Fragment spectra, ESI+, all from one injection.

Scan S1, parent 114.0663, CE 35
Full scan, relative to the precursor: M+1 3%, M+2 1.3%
44.0495	12	C2H6N+ (C2H2N2O lost)
86.0714	7	C3H8N3+ (CO lost)
114.0663	100	C4H8N3O+ (precursor)
ID: [M+H]+ of C4H7N3O, probably Creatinine, CN1CC(=O)NC1=N. (p = 0.85). RT 442 s.
Structure candidates for C4H7N3O [M+H]+, most likely first: Creatinine, CN1CC(=O)NC1=N 85% | something else 15%

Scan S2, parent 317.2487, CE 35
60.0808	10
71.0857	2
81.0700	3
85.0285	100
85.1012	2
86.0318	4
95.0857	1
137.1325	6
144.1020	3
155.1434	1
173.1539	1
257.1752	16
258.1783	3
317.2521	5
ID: By mass alone: 137.1325 C10H17+, 85.0285 C4H5O2+, 60.0808 C3H10N+. Commonly read as 85.0285 (the acylcarnitine marker), though other structures fit. Formula candidates: C21H33O2+, score 0.26. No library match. RT 445 s.

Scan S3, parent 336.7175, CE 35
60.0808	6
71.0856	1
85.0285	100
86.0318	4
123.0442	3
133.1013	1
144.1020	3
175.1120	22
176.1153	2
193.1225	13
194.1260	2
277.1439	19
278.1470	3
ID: By mass alone: 85.0285 C4H5O2+, 60.0808 C3H10N+. Commonly read as 85.0285 (the acylcarnitine marker), though other structures fit. No formula scored well. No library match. RT 446 s.

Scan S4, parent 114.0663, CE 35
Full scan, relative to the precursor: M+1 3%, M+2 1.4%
44.0495	12	C2H6N+ (C2H2N2O lost)
86.0714	7	C3H8N3+ (CO lost)
114.0663	100	C4H8N3O+ (precursor)
ID: [M+H]+ of C4H7N3O, probably Creatinine, CN1CC(=O)NC1=N. (p = 0.85). RT 445 s.
Structure candidates for C4H7N3O [M+H]+, most likely first: Creatinine, CN1CC(=O)NC1=N 85% | something else 15%

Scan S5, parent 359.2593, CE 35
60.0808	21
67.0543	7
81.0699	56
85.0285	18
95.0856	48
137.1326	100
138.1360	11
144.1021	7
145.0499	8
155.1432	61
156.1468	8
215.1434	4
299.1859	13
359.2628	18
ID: By mass alone: 155.1432 C10H19O+, 145.0499 C6H9O4+, 144.1021 C7H14NO2+, 137.1326 C10H17+, 95.0856 C7H11+, 85.0285 C4H5O2+, 81.0699 C6H9+, 67.0543 C5H7+, 60.0808 C3H10N+. Commonly read as 85.0285 (the acylcarnitine marker), though other structures fit. No formula scored well. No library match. RT 441 s.

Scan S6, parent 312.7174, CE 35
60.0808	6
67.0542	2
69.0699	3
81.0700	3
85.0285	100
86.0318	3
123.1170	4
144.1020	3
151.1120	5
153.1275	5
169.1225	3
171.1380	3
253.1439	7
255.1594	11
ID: By mass alone: 85.0285 C4H5O2+, 60.0808 C3H10N+. Commonly read as 85.0285 (the acylcarnitine marker), though other structures fit. No formula scored well. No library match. RT 442 s.

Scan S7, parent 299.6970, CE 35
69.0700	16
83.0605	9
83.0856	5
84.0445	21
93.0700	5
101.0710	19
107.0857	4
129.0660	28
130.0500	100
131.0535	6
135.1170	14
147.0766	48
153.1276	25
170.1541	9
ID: By mass alone: 84.0445 C4H6NO+, 83.0605 C4H7N2+, 69.0700 C5H9+. Commonly read as 84.0445 (glutamate or glutamine fragment), though other structures fit. No formula scored well. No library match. RT 446 s.

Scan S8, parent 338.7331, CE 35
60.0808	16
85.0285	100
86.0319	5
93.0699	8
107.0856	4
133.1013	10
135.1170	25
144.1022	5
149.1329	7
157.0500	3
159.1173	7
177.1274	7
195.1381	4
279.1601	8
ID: By mass alone: 135.1170 C10H15+, 133.1013 C10H13+, 93.0699 C7H9+, 85.0285 C4H5O2+, 60.0808 C3H10N+. Commonly read as 85.0285 (the acylcarnitine marker), though other structures fit. No formula scored well. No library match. RT 445 s.

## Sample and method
Acquired on: Thermo Orbitrap Exploris 480
Run details: run type: pooled QC; chromatography: Reversed phase; ACQUITY UPLC HSS C18 (100 x 2.1mm,1.8um); sample source: Solvent Mixture; material: Urine
Data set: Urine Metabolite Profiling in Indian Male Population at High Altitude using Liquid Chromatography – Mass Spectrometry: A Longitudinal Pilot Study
